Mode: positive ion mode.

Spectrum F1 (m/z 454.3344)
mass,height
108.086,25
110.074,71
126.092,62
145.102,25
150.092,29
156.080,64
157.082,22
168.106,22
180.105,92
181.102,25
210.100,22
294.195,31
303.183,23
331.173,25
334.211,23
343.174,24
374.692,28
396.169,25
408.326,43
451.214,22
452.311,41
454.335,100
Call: Losses from the precursor: CH2O2 to 408.326. Formula: undetermined. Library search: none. RT = 6.2 min

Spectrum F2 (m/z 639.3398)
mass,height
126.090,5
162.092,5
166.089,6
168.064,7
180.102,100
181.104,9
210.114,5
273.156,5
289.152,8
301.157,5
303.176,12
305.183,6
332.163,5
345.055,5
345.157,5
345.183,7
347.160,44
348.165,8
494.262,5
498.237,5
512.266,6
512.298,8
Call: Ion formula probably C34H47N4O8+. This scan alone may not settle the call. (p = 0.73). RT = 6.5 min.
Annotated peaks: 162.092 = C10H12NO+; 180.102 = C10H14NO2+; 210.114 = C11H16NO3+; 273.156 = C11H21N4O4+; 303.176 = C22H23O+; 494.262 = C28H36N3O5+; 512.266 = C29H38NO7+

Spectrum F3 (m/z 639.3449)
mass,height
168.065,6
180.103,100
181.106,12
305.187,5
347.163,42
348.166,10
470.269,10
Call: Ion formula probably C34H47N4O8+. This scan alone may not settle the call. (p = 0.71). RT = 6.4 min.
Annotated peaks: 168.065 = C8H10NO3+; 180.103 = C10H14NO2+

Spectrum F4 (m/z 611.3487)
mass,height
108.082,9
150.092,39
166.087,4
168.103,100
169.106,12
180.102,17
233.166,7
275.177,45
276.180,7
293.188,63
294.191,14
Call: Ion formula probably C33H47N4O7+. (p = 0.85). RT = 6.5 min.
Annotated peaks: 108.082 = C7H10N+; 150.092 = C9H12NO+; 166.087 = C9H12NO2+; 168.103 = C9H14NO2+; 180.102 = C10H14NO2+; 233.166 = C14H21N2O+

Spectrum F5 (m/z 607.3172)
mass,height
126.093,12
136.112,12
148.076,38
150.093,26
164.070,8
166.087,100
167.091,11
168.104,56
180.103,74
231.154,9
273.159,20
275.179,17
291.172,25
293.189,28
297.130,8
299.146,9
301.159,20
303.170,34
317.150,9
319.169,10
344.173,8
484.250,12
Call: Likely formula C33H42N4O7 ([M+H]+, ion C33H43N4O7+). (p = 0.80). RT = 6.4 min.
Annotated peaks: 126.093 = C7H12NO+; 136.112 = C9H14N+; 148.076 = C9H10NO+; 150.093 = C9H12NO+; 164.070 = C9H10NO2+; 166.087 = C9H12NO2+; 180.103 = C10H14NO2+; 273.159 = C16H21N2O2+; 275.179 = C21H23+; 297.130 = C22H17O+; 301.159 = C22H21O+; 317.150 = C17H21N2O4+

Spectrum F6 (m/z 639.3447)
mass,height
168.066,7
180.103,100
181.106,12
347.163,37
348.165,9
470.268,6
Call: Ion formula probably C34H47N4O8+. This scan alone may not settle the call. (p = 0.70). RT = 6.4 min.
Annotated peaks: 168.066 = C8H10NO3+; 180.103 = C10H14NO2+

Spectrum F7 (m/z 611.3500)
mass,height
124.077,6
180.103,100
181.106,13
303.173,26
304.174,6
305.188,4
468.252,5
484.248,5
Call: Likely formula C33H46N4O7 ([M+H]+, ion C33H47N4O7+). Class: Tetrapyrroles and derivatives. (p = 0.82). RT = 6.0 min.
Annotated peaks: 124.077 = C7H10NO+; 180.103 = C10H14NO2+

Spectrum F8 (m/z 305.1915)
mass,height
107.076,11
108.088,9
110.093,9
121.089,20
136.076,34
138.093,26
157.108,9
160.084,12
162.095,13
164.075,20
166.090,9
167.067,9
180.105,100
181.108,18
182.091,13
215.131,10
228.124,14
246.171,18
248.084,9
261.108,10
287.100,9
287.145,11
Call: Formula: undetermined. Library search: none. RT = 6.2 min

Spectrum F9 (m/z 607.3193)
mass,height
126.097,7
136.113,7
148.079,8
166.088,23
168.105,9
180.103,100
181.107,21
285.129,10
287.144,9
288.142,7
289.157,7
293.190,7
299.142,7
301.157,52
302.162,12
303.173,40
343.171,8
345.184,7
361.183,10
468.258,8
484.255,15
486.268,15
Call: Ion formula probably C33H43N4O7+. This scan alone may not settle the call. (p = 0.80). RT = 6.3 min.
Annotated peaks: 136.113 = C9H14N+; 166.088 = C9H12NO2+; 180.103 = C10H14NO2+; 285.129 = C21H17O+; 287.144 = C21H19O+; 288.142 = C13H22NO6+; 293.190 = C21H25O+; 343.171 = C24H23O2+; 484.255 = C30H34N3O3+; 486.268 = C31H36NO4+

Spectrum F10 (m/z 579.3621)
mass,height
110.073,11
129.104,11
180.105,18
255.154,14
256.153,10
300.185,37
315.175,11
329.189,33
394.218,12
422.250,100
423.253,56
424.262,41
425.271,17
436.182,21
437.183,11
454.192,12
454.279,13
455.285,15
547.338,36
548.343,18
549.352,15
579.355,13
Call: Losses from the precursor: CH2O to 549.352, CH4O to 547.338. Formula: undetermined. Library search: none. RT = 6.1 min

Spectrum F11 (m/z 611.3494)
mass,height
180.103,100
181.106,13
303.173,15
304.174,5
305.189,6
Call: Likely formula C33H46N4O7 ([M+H]+, ion C33H47N4O7+). Class: Tetrapyrroles and derivatives. (p = 0.83). RT = 6.0 min.
Annotated peaks: 180.103 = C10H14NO2+

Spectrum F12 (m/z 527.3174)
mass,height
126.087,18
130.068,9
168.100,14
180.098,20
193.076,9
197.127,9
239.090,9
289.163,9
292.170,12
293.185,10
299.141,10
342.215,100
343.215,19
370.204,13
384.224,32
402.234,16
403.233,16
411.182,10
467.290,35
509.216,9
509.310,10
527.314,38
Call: Ion formula probably C29H43N4O5+. This scan alone may not settle the call. (p = 0.69). RT = 6.7 min.
Annotated peaks: 180.098 = C5H14N3O4+; 193.076 = C13H9N2+; 239.090 = C12H15O5+; 292.170 = C20H22NO+; 299.141 = C17H19N2O3+; 343.215 = C19H27N4O2+; 370.204 = C22H28NO4+; 384.224 = C22H30N3O3+; 403.233 = C21H31N4O4+; 467.290 = C28H39N2O4+ loss of CH4N2O; 509.310 = C29H41N4O4+ loss of H2O

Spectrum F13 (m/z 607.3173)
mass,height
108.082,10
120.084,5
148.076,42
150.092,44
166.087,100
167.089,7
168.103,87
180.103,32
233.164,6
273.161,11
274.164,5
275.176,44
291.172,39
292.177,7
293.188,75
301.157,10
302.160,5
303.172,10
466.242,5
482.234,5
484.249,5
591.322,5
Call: Likely formula C33H42N4O7 ([M+H]+, ion C33H43N4O7+). Class: Tetrapyrroles and derivatives. This scan alone may not settle the call. (p = 0.77). RT = 6.4 min.
Annotated peaks: 108.082 = C7H10N+; 148.076 = C9H10NO+; 150.092 = C9H12NO+; 166.087 = C9H12NO2+; 168.103 = C9H14NO2+; 180.103 = C10H14NO2+; 233.164 = C14H21N2O+; 275.176 = C16H23N2O2+; 302.160 = C14H24NO6+

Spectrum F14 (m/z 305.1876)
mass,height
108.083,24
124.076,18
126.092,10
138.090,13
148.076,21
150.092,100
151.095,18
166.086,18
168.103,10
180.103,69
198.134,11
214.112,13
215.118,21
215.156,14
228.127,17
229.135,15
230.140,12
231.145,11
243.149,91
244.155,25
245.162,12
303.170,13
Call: Ion formula probably C17H25N2O3+. (p = 0.70). RT = 6.5 min.
Annotated peaks: 108.083 = C7H10N+; 124.076 = C7H10NO+; 126.092 = C7H12NO+; 138.090 = C8H12NO+; 148.076 = C9H10NO+; 150.092 = C9H12NO+; 166.086 = C9H12NO2+; 168.103 = C9H14NO2+; 180.103 = C10H14NO2+; 215.118 = C13H15N2O+ loss of C4H10O2; 215.156 = C14H19N2+ loss of C3H6O3; 229.135 = C14H17N2O+ loss of C3H8O2; 243.149 = C15H19N2O+ loss of C2H6O2

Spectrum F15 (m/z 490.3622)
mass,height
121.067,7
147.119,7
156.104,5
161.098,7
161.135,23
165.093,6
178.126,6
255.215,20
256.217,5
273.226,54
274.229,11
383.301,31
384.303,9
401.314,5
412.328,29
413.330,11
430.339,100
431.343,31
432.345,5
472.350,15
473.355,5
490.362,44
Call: Losses from the precursor: H2O to 472.350, C2H4O2 to 430.339. Formula: undetermined. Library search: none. RT = 6.1 min

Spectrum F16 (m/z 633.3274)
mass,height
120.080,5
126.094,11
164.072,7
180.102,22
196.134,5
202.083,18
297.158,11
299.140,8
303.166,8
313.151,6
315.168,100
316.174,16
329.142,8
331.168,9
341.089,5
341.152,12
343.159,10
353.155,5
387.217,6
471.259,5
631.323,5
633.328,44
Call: Likely formula C33H46N4O7 ([M+Na]+, ion C33H46N4NaO7+). Class: Tetrapyrroles and derivatives. Another ion of the same compound would help confirm this. (p = 0.78). RT = 6.5 min.
Annotated peaks: 164.072 = C9H10NO2+; 180.102 = C10H14NO2+; 196.134 = C11H18NO2+

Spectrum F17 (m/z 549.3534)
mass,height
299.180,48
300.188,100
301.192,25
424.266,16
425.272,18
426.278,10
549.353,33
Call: Formula candidates: C30H49N2O7+ (100% of fragment height). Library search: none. RT = 6.0 min

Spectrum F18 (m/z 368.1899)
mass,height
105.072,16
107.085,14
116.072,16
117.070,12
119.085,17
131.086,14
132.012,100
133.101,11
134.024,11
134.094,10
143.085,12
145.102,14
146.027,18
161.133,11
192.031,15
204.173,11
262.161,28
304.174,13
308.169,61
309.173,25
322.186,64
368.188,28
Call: Likely formula C19H29NO4S ([M+H]+, ion C19H30NO4S+). (p = 0.87). RT = 6.5 min.
Annotated peaks: 107.085 = C8H11+; 116.072 = C5H10NO2+; 117.070 = C9H9+; 119.085 = C9H11+; 131.086 = C10H11+; 132.012 = C4H6NO2S+; 133.101 = C10H13+; 134.024 = C7H4NO2+; 143.085 = C11H11+; 145.102 = C11H13+; 146.027 = C5H8NO2S+; 161.133 = C12H17+; 304.174 = C18H26NOS+ loss of CH2O2 + H2O; 308.169 = C17H26NO2S+ loss of C2H4O2; 322.186 = C18H28NO2S+ loss of CH2O2; 368.188 = C19H30NO4S+ precursor

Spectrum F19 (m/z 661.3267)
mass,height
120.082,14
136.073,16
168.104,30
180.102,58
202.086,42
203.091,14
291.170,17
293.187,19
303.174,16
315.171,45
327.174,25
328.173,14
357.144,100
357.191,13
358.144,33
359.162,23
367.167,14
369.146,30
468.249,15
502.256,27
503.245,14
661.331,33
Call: Likely formula C34H46N4O8 ([M+Na]+, ion C34H46N4NaO8+). Class: Tetrapyrroles and derivatives. This scan alone may not settle the call. (p = 0.73). RT = 6.4 min.
Annotated peaks: 168.104 = C9H14NO2+; 180.102 = C10H14NO2+

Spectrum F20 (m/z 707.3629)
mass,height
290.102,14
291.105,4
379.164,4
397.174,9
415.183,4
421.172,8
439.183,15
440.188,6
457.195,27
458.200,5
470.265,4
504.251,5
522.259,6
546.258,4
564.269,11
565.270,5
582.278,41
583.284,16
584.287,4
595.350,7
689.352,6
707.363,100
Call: Losses from the precursor: H2O to 689.352. Formula candidates: C38H51N4O9+ (100% of fragment height). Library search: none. RT = 6.7 min

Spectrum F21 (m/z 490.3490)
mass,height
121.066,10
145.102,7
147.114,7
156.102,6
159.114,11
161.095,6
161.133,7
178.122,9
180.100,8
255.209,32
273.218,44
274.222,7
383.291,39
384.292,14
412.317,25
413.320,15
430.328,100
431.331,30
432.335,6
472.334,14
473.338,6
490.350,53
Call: The ion is C29H48NO5+. This scan alone may not settle the call. (p = 0.96). RT = 6.7 min.
Annotated peaks: 121.066 = C8H9O+; 145.102 = C11H13+; 156.102 = C8H14NO2+; 161.095 = C11H13O+; 161.133 = C12H17+; 178.122 = C11H16NO+; 255.209 = C19H27+; 273.218 = C19H29O+; 383.291 = C26H39O2+; 430.328 = C27H44NO3+ loss of C2H4O2; 490.350 = C29H48NO5+ precursor

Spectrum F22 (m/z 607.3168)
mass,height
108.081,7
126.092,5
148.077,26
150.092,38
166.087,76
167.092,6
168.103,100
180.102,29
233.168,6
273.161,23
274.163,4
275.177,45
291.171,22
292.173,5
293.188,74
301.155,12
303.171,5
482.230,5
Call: Likely formula C33H42N4O7 ([M+H]+, ion C33H43N4O7+). (p = 0.74). RT = 6.4 min.
Annotated peaks: 108.081 = C7H10N+; 126.092 = C7H12NO+; 148.077 = C9H10NO+; 150.092 = C9H12NO+; 166.087 = C9H12NO2+; 168.103 = C9H14NO2+; 180.102 = C10H14NO2+; 273.161 = C16H21N2O2+; 291.171 = C16H23N2O3+; 303.171 = C17H23N2O3+

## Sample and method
Species: Homo sapiens
Mass spectrometer: maXis
Study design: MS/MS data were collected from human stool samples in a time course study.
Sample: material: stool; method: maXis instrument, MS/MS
Title: Human Stool Study from Human Stool
Keywords: Human, Time Course, Stool
